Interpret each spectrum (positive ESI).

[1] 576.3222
87.0448 | 39.5 C4H7O2+; 89.0604 | 100.0 C4H9O2+; 95.0497 | 8.7 C6H7O+; 99.0447 | 6.2 C5H7O2+; 103.0395 | 95.6 C4H7O3+; 111.0445 | 9.8 C6H7O2+; 113.0602 | 16.2 C6H9O2+; 131.0704 | 9.1 C6H11O3+; 133.0862 | 57.1 C6H13O3+; 137.0600 | 5.8 C8H9O2+; 147.0652 | 7.3 C6H11O4+; 175.0972 | 5.6 C8H15O4+; 177.1125 | 11.7 C8H17O4+; 479.2466 | 12.5
What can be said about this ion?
Likely formula C24H46O14 ([M+NH4]+, ion C24H50NO14+). Class: Carboxylic acids and derivatives. Estimated probability 0.80. Observed at 3.4 min.

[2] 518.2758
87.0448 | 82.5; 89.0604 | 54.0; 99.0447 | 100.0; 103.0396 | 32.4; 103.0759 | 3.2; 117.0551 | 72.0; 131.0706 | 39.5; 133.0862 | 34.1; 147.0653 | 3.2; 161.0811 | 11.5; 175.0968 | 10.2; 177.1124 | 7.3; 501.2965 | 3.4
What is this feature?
Tentative formulas, best first: C28H40NO8+ 0.80. If C28H40NO8+: peaks explained: 175.0968 C8H15O4+, 161.0811 C7H13O4+, 131.0706 C6H11O3+, 117.0551 C5H9O3+, 103.0396 C4H7O3+, 99.0447 C5H7O2+, 87.0448 C4H7O2+. Observed at 3.5 min.

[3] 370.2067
87.0447 | 9.9 C4H7O2+; 89.0604 | 8.7 C4H9O2+; 101.0603 | 100.0 C5H9O2+; 103.0395 | 62.6 C4H7O3+; 113.0602 | 40.8 C6H9O2+; 117.0551 | 30.7 C5H9O3+; 133.0863 | 7.4 C6H13O3+; 147.0656 | 7.1 C6H11O4+; 235.1171 | 8.9; 307.1182 | 6.8; 317.1394 | 9.5; 335.1129 | 11.0; 335.1498 | 13.4; 353.1232 | 7.4
Annotation?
Likely formula C15H28O9 ([M+NH4]+, ion C15H32NO9+). Estimated probability 0.88. Observed at 3.5 min.

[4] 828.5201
86.0716 | 4.8; 87.0448 | 23.8 C4H7O2+; 89.0604 | 100.0 C4H9O2+; 91.8755 | 5.1; 131.0703 | 8.9 C6H11O3+; 133.0863 | 45.6 C6H13O3+; 177.1115 | 5.6; 180.2072 | 5.7; 184.2154 | 6.1; 291.1263 | 6.3; 714.4520 | 5.8
Identity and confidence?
Tentatively OCCOCCOCCOCCOCCOCCOCCOCCOCCOCCOCCOCCOCCOCCOCCOCCOCCOCCO (C36H74O19, [M+NH4]+). Class: Organooxygen compounds. Estimated probability 0.69. Observed at 3.5 min.
Structure candidates for C36H74O19 [M+NH4]+, most likely first: OCCOCCOCCOCCOCCOCCOCCOCCOCCOCCOCCOCCOCCOCCOCCOCCOCCOCCO, p=69%; other, p=31%

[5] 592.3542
87.0447 | 7.4 C4H7O2+; 89.0604 | 43.1 C4H9O2+ (*CCOCCO); 103.0395 | 3.1; 117.0551 | 100.0 C5H9O3+; 133.0862 | 28.7 C6H13O3+ (*CCOCCOCCO); 161.0811 | 10.0 C7H13O4+; 177.1124 | 6.7 C8H17O4+ (*CCOCCOCCOCCO)
What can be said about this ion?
[M+NH4]+ of C25H50O14, probably COC(=O)COCCOCCOCCOCCOCCOCCOCCOCCOCCOCCOCCO. Class: Carboxylic acids and derivatives. Estimated probability 0.74. Observed at 3.5 min.
Structure candidates for C25H50O14 [M+NH4]+, most likely first: COC(=O)COCCOCCOCCOCCOCCOCCOCCOCCOCCOCCOCCO, p=74%; other, p=26%

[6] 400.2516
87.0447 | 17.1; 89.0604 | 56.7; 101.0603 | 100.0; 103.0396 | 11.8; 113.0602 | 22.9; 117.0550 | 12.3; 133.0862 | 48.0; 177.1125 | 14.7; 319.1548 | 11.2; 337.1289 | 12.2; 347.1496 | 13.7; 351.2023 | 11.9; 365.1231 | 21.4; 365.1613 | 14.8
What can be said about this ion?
By mass alone: 117.0550 C5H9O3+, 113.0602 C6H9O2+, 103.0396 C4H7O3+, 101.0603 C5H9O2+, 89.0604 C4H9O2+, 87.0447 C4H7O2+. Commonly read as 89.0604 (polyethylene glycol unit), though other structures fit. Observed at 3.5 min.

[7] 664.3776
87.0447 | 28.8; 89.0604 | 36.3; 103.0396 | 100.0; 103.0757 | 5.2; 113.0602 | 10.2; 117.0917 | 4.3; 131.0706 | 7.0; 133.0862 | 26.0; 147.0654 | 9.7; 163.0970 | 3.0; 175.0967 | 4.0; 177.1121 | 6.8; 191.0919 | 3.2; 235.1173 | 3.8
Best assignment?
By mass alone: 113.0602 C6H9O2+, 103.0757 C5H11O2+, 103.0396 C4H7O3+, 89.0604 C4H9O2+, 87.0447 C4H7O2+. Commonly read as 89.0604 (polyethylene glycol unit), though other structures fit. Observed at 3.5 min.

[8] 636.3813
87.0447 | 8.9 C4H7O2+; 89.0604 | 46.9 C4H9O2+ (*CCOCCO); 103.0396 | 3.5; 117.0551 | 100.0 C5H9O3+; 131.0708 | 3.6; 133.0862 | 33.2 C6H13O3+ (*CCOCCOCCO); 161.0810 | 8.6 C7H13O4+; 177.1122 | 7.4 C8H17O4+ (*CCOCCOCCOCCO)
Which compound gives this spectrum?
[M+NH4]+ of C27H54O15, probably COC(=O)COCCOCCOCCOCCOCCOCCOCCOCCOCCOCCOCCOCCO. Class: Carboxylic acids and derivatives. Estimated probability 0.73. Observed at 3.5 min.
Structure candidates for C27H54O15 [M+NH4]+, most likely first: COC(=O)COCCOCCOCCOCCOCCOCCOCCOCCOCCOCCOCCOCCO, p=73%; O=C(O)CCOCCOCCOCCOCCOCCOCCOCCOCCOCCOCCOCCOCCO, p=6%; other, p=21%

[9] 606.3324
87.0447 | 8.4 C4H7O2+; 89.0604 | 10.8 C4H9O2+; 103.0395 | 58.6 C4H7O3+; 103.0758 | 4.8 C5H11O2+; 117.0550 | 100.0 C5H9O3+ (*CCOCC(=O)OC); 131.0706 | 3.8; 133.0862 | 8.6 C6H13O3+; 147.0653 | 5.6 C6H11O4+; 161.0810 | 10.4 C7H13O4+ (*CCOCCOCC(=O)OC)
What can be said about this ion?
[M+NH4]+ of C25H48O15, probably COC(=O)COCCOCCOCCOCCOCCOCCOCCOCCOCCOCCOCC(=O)O. Class: Carboxylic acids and derivatives. Estimated probability 0.71. Observed at 3.6 min.
Structure candidates for C25H48O15 [M+NH4]+, most likely first: COC(=O)COCCOCCOCCOCCOCCOCCOCCOCCOCCOCCOCC(=O)O, p=71%; other, p=29%

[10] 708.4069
87.0448 | 44.1 C4H7O2+; 89.0604 | 98.3 C4H9O2+; 99.0447 | 6.3 C5H7O2+; 103.0395 | 100.0 C4H7O3+; 103.0760 | 5.1 C5H11O2+; 111.0447 | 4.5 C6H7O2+; 113.0602 | 13.8 C6H9O2+; 117.0552 | 4.8 C5H9O3+; 117.0914 | 5.9 C6H13O2+; 131.0708 | 9.7 C6H11O3+; 133.0861 | 48.5 C6H13O3+; 147.0655 | 8.4 C6H11O4+; 177.1127 | 9.6 C8H17O4+; 235.1183 | 6.3 C10H19O6+
Annotation?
Likely formula C30H58O17 ([M+NH4]+, ion C30H62NO17+). Class: Carboxylic acids and derivatives. Estimated probability 0.89. Observed at 3.6 min.
Structure candidates for C30H58O17 [M+NH4]+, most likely first: COC(=O)CCOCCOCCOCCOCCOCCOCCOCCOCCOCCOCCOCCOCCOCC(=O)O, p=30%; COC(=O)COCCOCCOCCOCCOCCOCCOCCOCCOCCOCCOCCOCCOCC(=O)OC, p=9%; CC(=O)OCCOCCOCCOCCOCCOCCOCCOCCOCCOCCOCCOCCOCCOCC(=O)O (in silico), p=6%; other, p=55%

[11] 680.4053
87.0447 | 10.1 C4H7O2+; 89.0604 | 51.8 C4H9O2+; 103.0396 | 4.9 C4H7O3+; 117.0551 | 100.0 C5H9O3+; 131.0713 | 3.1; 133.0862 | 31.9 C6H13O3+; 161.0812 | 8.8 C7H13O4+; 177.1123 | 7.8 C8H17O4+
Annotation?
Tentatively COC(=O)COCCOCCOCCOCCOCCOCCOCCOCCOCCOCCOCCOCCOCCO (C29H58O16, [M+NH4]+). Class: Carboxylic acids and derivatives. Estimated probability 0.69. Observed at 3.6 min.
Structure candidates for C29H58O16 [M+NH4]+, most likely first: COC(=O)COCCOCCOCCOCCOCCOCCOCCOCCOCCOCCOCCOCCOCCO, p=69%; O=C(O)CCOCCOCCOCCOCCOCCOCCOCCOCCOCCOCCOCCOCCOCCO, p=3%; other, p=28%

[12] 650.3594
87.0447 | 12.1 C4H7O2+; 89.0604 | 13.8 C4H9O2+; 103.0395 | 59.4 C4H7O3+; 103.0759 | 4.3 C5H11O2+; 117.0551 | 100.0 C5H9O3+ (*CCOCC(=O)OC); 131.0706 | 4.2 C6H11O3+; 133.0862 | 9.4 C6H13O3+; 147.0654 | 5.5 C6H11O4+; 161.0811 | 10.6 C7H13O4+ (*CCOCCOCC(=O)OC)
What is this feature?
[M+NH4]+ of C27H52O16, probably COC(=O)COCCOCCOCCOCCOCCOCCOCCOCCOCCOCCOCCOCC(=O)O. Class: Carboxylic acids and derivatives. Estimated probability 0.71. Observed at 3.6 min.
Structure candidates for C27H52O16 [M+NH4]+, most likely first: COC(=O)COCCOCCOCCOCCOCCOCCOCCOCCOCCOCCOCCOCC(=O)O, p=71%; other, p=29%

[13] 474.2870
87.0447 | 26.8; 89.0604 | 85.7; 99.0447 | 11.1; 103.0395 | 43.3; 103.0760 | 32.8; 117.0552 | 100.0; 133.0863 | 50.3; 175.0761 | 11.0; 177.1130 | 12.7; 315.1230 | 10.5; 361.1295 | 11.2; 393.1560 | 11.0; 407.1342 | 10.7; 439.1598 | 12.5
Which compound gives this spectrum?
By mass alone: 117.0552 C5H9O3+, 103.0760 C5H11O2+, 103.0395 C4H7O3+, 99.0447 C5H7O2+, 89.0604 C4H9O2+, 87.0447 C4H7O2+. Commonly read as 89.0604 (polyethylene glycol unit), though other structures fit. Tentative formulas, best first: C27H40NO6+ 0.18. Observed at 3.6 min.

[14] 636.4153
81.0706 | 5.8 C6H9+; 87.0447 | 23.7 C4H7O2+; 89.0604 | 100.0 C4H9O2+; 99.0444 | 5.5 C5H7O2+; 99.0811 | 17.3 C6H11O+; 101.0602 | 4.5 C5H9O2+; 103.0396 | 16.0 C4H7O3+; 117.0555 | 10.8 C5H9O3+; 131.0705 | 5.7 C6H11O3+; 133.0863 | 86.1 C6H13O3+; 143.1071 | 9.1 C8H15O2+; 177.1127 | 19.1 C8H17O4+; 187.1334 | 4.9 C10H19O3+; 619.3889 | 3.7
Identity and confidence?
Likely formula C28H58O14 ([M+NH4]+, ion C28H62NO14+). Class: Organooxygen compounds. Estimated probability 0.90. Observed at 3.6 min.
Structure candidates for C28H58O14 [M+NH4]+, most likely first: CCOCCOCCOCCOCCOCCOCCOCCOCCOCCOCCOCCOCCOCCO, p=19%; OCCOCCOCCOCCOCCOCCOCCCCOCCOCCOCCOCCOCCOCCO (in silico), p=13%; other, p=68%

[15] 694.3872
87.0448 | 52.3 C4H7O2+; 89.0604 | 41.7 C4H9O2+; 99.0447 | 25.0 C5H7O2+; 103.0396 | 57.7 C4H7O3+; 103.0760 | 4.6 C5H11O2+; 117.0551 | 100.0 C5H9O3+; 117.0915 | 4.7 C6H13O2+; 131.0707 | 24.2 C6H11O3+; 133.0863 | 24.1 C6H13O3+; 147.0657 | 5.5 C6H11O4+; 161.0810 | 11.1 C7H13O4+; 175.0968 | 6.0 C8H15O4+; 177.1122 | 4.7 C8H17O4+
Annotation?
Tentatively COC(=O)COCCOCCOCCOCCOCCOCCOCCOCCOCCOCCOCCOCCOCC(=O)O (C29H56O17, [M+NH4]+). Class: Carboxylic acids and derivatives. Estimated probability 0.62. Observed at 3.6 min.
Structure candidates for C29H56O17 [M+NH4]+, most likely first: COC(=O)COCCOCCOCCOCCOCCOCCOCCOCCOCCOCCOCCOCCOCC(=O)O, p=62%; other, p=38%

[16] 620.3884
87.0447 | 22.6 C4H7O2+; 89.0604 | 81.6 C4H9O2+; 101.0603 | 100.0 C5H9O2+; 103.0395 | 12.2 C4H7O3+; 113.0602 | 13.1 C6H9O2+; 117.0550 | 8.3 C5H9O3+; 131.0706 | 8.5 C6H11O3+; 133.0862 | 48.7 C6H13O3+; 177.1126 | 11.0 C8H17O4+
What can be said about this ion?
Tentatively CCOC(=O)CCOCCOCCOCCOCCOCCOCCOCCOCCOCCOCCOCCO (C27H54O14, [M+NH4]+). Estimated probability 0.51. Observed at 3.7 min.
Structure candidates for C27H54O14 [M+NH4]+, most likely first: CCOC(=O)CCOCCOCCOCCOCCOCCOCCOCCOCCOCCOCCOCCO, p=51%; CCC(=O)OCCOCCOCCOCCOCCOCCOCCOCCOCCOCCOCCOCCO (in silico), p=3%; other, p=46%

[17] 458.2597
87.0448 | 43.4 C4H7O2+; 99.0447 | 80.7 C5H7O2+; 117.0551 | 100.0 C5H9O3+; 131.0706 | 22.8 C6H11O3+; 161.0811 | 9.9 C7H13O4+; 175.0968 | 5.0 C8H15O4+; 458.2599 | 5.9 C19H40NO11+ precursor
What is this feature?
Tentatively COC(=O)CCOCCOCCOCCOCCOCCOCCOCC(=O)OC or a related isomer (C19H36O11, [M+NH4]+). Class: Carboxylic acids and derivatives. Estimated probability 0.51. Observed at 3.7 min.
Structure candidates for C19H36O11 [M+NH4]+, most likely first: COC(=O)CCOCCOCCOCCOCCOCCOCCOCCC(=O)O, p=22%; COC(=O)CCOCCOCCOCCOCCOCCOCCOCC(=O)OC, p=14%; other, p=64%

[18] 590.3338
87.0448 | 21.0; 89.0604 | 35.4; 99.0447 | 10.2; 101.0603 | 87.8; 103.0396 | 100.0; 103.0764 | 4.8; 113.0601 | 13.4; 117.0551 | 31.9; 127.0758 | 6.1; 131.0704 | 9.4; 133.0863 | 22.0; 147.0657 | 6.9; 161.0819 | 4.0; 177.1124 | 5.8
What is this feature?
Tentative formulas, best first: C32H48NO9+ 0.70. Top candidate: [M+NH4]+ of C32H44O9. If C32H48NO9+: fragments: 147.0657 C6H11O4+, 131.0704 C6H11O3+, 127.0758 C7H11O2+, 117.0551 C5H9O3+, 113.0601 C6H9O2+, 103.0764 C5H11O2+, 103.0396 C4H7O3+, 101.0603 C5H9O2+, 99.0447 C5H7O2+, 87.0448 C4H7O2+. Observed at 3.8 min.

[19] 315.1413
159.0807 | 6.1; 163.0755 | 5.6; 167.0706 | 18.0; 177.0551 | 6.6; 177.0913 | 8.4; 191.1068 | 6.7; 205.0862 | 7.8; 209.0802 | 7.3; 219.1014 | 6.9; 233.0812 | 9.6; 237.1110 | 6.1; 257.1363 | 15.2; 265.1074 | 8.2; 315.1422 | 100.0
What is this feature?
Unassigned. Observed at 3.8 min.

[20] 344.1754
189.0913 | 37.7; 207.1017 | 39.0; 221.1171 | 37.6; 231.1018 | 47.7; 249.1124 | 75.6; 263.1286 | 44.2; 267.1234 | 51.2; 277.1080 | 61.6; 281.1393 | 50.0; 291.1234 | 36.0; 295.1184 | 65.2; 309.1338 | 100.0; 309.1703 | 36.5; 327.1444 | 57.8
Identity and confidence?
Unassigned. Observed at 3.9 min.

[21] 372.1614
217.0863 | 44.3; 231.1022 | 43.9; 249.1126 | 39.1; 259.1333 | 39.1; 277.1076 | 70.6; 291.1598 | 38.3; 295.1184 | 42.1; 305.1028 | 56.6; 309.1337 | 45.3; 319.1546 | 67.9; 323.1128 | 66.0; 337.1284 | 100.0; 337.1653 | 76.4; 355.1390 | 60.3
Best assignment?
No annotation. Observed at 3.9 min.

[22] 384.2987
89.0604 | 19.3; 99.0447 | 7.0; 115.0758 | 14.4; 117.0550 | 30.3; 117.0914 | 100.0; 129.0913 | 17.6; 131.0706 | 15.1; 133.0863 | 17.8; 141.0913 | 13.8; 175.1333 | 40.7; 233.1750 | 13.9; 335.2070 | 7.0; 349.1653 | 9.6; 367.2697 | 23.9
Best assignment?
By mass alone: 117.0914 C6H13O2+, 117.0550 C5H9O3+, 115.0758 C6H11O2+, 99.0447 C5H7O2+, 89.0604 C4H9O2+. Commonly read as 89.0604 (polyethylene glycol unit), though other structures fit. Observed at 4.0 min.

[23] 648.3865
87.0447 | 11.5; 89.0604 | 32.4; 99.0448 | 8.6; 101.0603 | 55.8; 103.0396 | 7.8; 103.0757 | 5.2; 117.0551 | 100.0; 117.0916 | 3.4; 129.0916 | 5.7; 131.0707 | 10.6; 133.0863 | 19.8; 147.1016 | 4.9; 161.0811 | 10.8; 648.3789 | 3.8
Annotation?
By mass alone: 131.0707 C6H11O3+, 129.0916 C7H13O2+, 117.0551 C5H9O3+, 103.0757 C5H11O2+, 103.0396 C4H7O3+, 101.0603 C5H9O2+, 99.0448 C5H7O2+, 89.0604 C4H9O2+, 87.0447 C4H7O2+. Commonly read as 89.0604 (polyethylene glycol unit), though other structures fit. Tentative formulas, best first: C32H59NO10P+ 0.21. Observed at 4.1 min.

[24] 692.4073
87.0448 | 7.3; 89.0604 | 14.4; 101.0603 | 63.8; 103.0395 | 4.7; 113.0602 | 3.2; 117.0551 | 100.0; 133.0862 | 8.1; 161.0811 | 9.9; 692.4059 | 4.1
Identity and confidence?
Tentative formulas, best first: C30H62NO16+ 0.88. Top candidate: [M+NH4]+ of C30H58O16. If C30H62NO16+: fragment formulas: 161.0811 C7H13O4+, 133.0862 C6H13O3+, 117.0551 C5H9O3+, 103.0395 C4H7O3+, 101.0603 C5H9O2+, 89.0604 C4H9O2+, 87.0448 C4H7O2+. Observed at 4.1 min.

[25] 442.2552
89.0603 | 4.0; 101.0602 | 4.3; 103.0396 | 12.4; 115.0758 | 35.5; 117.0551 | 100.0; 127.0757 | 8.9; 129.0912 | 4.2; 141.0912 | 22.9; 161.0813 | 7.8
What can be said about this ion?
By mass alone: 117.0551 C5H9O3+, 115.0758 C6H11O2+, 103.0396 C4H7O3+. Tentative formulas, best first: C21H36N3O7+ 0.42; C19H41NO8P+ 0.10. Observed at 4.1 min.

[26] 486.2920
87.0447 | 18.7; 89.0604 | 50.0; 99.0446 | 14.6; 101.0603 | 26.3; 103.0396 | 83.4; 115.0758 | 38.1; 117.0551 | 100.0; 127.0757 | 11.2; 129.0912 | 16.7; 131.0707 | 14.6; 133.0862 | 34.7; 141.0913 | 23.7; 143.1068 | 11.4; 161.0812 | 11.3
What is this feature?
By mass alone: 131.0707 C6H11O3+, 117.0551 C5H9O3+, 115.0758 C6H11O2+, 103.0396 C4H7O3+, 101.0603 C5H9O2+, 99.0446 C5H7O2+, 89.0604 C4H9O2+, 87.0447 C4H7O2+. Commonly read as 89.0604 (polyethylene glycol unit), though other structures fit. Tentative formulas, best first: C21H44NO11+ 0.49. Observed at 4.1 min.

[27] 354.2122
89.0604 | 7.1 C4H9O2+; 115.0758 | 34.6 C6H11O2+; 117.0551 | 100.0 C5H9O3+; 127.0757 | 12.2 C7H11O2+; 143.1069 | 10.1 C8H15O2+; 145.0864 | 7.1 C7H13O3+; 161.0812 | 8.1 C7H13O4+; 259.1334 | 8.4; 273.1492 | 7.4; 291.1597 | 9.3; 301.1440 | 7.0; 305.1389 | 7.1; 319.1547 | 19.3; 337.1651 | 14.3
Best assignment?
Likely formula C15H28O8 ([M+NH4]+, ion C15H32NO8+). Estimated probability 0.83. Observed at 4.2 min.

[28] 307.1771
85.0655 | 3.0; 87.0811 | 13.2 C5H11O+; 91.0396 | 84.5 C3H7O3+; 103.0395 | 19.8 C4H7O3+; 125.0964 | 3.5; 145.0862 | 100.0 C7H13O3+; 229.1221 | 3.1; 275.0917 | 3.0
Identity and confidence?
Ion formula probably C14H27O7+. May be an in-source fragment. Estimated probability 0.62. Observed at 4.3 min.

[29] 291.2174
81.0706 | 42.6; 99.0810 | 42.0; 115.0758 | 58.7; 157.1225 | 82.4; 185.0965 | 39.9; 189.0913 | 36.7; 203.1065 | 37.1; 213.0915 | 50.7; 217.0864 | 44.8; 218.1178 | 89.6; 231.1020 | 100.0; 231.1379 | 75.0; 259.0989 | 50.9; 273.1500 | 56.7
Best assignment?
By mass alone: 115.0758 C6H11O2+, 99.0810 C6H11O+, 81.0706 C6H9+. Observed at 4.5 min.

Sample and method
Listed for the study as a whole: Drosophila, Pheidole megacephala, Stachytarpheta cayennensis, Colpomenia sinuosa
Mass spectrometer: Q Exactive
Method: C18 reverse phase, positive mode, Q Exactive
Material: seawater dissolved organic matter
Latitude and longitude as deposited: 21.63 N, 158.04 W
Extract: methanol (100%)
Data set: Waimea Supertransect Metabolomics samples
